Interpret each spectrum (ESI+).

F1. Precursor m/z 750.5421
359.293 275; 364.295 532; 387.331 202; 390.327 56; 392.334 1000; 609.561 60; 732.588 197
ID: Ion formula probably C43H77NO7P+. This scan alone may not settle the call. tR 56.7 min.

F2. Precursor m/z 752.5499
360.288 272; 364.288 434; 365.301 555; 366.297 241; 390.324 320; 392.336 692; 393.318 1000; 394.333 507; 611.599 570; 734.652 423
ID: Ion formula probably C43H77NO7P+. What was isolated is the M+2 isotope of that ion. tR 56.7 min.

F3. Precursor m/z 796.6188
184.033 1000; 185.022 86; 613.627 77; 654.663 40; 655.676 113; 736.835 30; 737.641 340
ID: Ion formula probably C46H87NO7P+. This scan alone may not settle the call. Some main peaks are unassigned, so the spectrum may be mixed. tR 56.8 min.

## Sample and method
Organism or sample type: Homo sapiens
Instrument: LTQ Orbitrap Velos
Study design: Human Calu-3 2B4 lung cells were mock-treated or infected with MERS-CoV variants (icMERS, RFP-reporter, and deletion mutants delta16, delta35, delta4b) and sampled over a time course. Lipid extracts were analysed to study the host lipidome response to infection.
Material: Calu-3 2B4 cells
Treatment: MERS-CoV delta16 mutant infection
Time: 18 hours
Method: lipidomics, positive mode
Title: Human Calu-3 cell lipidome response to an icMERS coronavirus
